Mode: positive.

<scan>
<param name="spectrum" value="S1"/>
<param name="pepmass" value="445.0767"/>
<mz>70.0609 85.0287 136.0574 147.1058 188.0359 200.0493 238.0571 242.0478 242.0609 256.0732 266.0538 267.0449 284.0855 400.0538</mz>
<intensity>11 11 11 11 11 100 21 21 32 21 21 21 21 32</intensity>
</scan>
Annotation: Precursor loses CH3NO to 400.0538. Fragments with one fitting formula: 85.0287 C4H5O2+. Retention time: 484 s.

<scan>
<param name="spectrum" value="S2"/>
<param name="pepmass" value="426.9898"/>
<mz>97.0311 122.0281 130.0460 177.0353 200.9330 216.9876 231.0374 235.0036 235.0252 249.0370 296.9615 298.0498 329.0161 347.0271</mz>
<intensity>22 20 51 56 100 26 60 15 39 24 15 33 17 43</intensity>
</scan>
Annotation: Tentatively Uridine 5'-diphosphate, O=c1ccn(C2OC(COP(=O)(O)OP(=O)(O)O)C(O)C2O)c(=O)[nH]1 (C9H14N2O12P2, [M+Na]+). Class: Pyrimidine nucleotides. Confidence 0.56. Retention time: 482 s.
Ranked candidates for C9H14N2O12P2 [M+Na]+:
  Uridine 5'-diphosphate, O=c1ccn(C2OC(COP(=O)(O)OP(=O)(O)O)C(O)C2O)c(=O)[nH]1 (0.56)
  none of these (0.44)
Assigned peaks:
  130.0460: C3H9NNaO3+
  200.9330: C2H3O7P2+
  329.0161: C9H11N2NaO8P+ (H3PO4 lost)
  347.0271: C9H13N2NaO9P+ (HPO3 lost)

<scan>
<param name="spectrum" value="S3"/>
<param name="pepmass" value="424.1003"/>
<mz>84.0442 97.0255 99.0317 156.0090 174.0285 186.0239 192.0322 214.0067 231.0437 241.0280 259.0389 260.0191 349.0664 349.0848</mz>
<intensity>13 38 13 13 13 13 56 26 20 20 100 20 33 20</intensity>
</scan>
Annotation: Precursor loses C2H5NO2 to 349.0664. Fragments with one fitting formula: 84.0442 C4H6NO+. Retention time: 488 s.

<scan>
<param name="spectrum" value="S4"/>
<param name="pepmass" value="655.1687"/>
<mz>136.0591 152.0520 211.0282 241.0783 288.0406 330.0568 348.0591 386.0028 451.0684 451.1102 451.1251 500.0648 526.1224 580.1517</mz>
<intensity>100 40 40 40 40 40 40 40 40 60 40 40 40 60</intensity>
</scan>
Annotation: Precursor loses C5H7NO3 to 526.1224. The spectrum may be mixed. Retention time: 485 s.

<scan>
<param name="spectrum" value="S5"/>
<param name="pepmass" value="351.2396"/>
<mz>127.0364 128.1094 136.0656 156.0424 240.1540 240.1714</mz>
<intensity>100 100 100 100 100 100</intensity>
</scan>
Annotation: Ion formula probably C18H31N4O3+. This ion alone may not settle the call. Confidence 0.75. Retention time: 488 s.

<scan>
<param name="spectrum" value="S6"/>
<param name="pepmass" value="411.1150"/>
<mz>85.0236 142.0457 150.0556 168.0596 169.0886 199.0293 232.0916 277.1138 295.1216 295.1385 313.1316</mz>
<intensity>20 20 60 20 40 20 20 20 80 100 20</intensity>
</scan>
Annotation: C12H25N2NaO10P+; most likely C12H25N2O10P as [M+Na]+. No structure assigned. This ion alone may not settle the call. Confidence 0.73. Retention time: 482 s.
Assigned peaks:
  142.0457: C4H9NNaO3+
  150.0556: C8H8NO2+
  277.1138: C7H22N2O7P+

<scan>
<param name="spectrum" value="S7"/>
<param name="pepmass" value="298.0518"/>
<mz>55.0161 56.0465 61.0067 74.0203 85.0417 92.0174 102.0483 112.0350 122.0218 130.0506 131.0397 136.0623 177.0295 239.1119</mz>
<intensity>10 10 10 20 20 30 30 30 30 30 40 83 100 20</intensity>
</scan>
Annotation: The ion is C10H13NNaO8+. This ion alone may not settle the call. Some main peaks are unassigned, so the spectrum may be mixed. Retention time: 485 s.

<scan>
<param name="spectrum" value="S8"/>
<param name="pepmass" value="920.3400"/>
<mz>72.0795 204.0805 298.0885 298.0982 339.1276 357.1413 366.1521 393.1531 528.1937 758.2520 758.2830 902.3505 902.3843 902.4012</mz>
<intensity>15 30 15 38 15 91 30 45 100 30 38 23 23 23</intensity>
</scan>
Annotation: Precursor loses C6H10O5 to 758.2830. Fragments with one fitting formula: 72.0795 C4H10N+. Retention time: 490 s.

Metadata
Organism or sample type: Homo sapiens
Acquired on: ABI Sciex 6600 TripleTOF
Study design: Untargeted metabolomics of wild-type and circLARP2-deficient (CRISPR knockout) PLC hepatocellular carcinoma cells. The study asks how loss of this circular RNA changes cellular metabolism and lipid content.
Material: Cultured cells
Strain: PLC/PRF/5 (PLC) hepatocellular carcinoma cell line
Genotype: wild type
Run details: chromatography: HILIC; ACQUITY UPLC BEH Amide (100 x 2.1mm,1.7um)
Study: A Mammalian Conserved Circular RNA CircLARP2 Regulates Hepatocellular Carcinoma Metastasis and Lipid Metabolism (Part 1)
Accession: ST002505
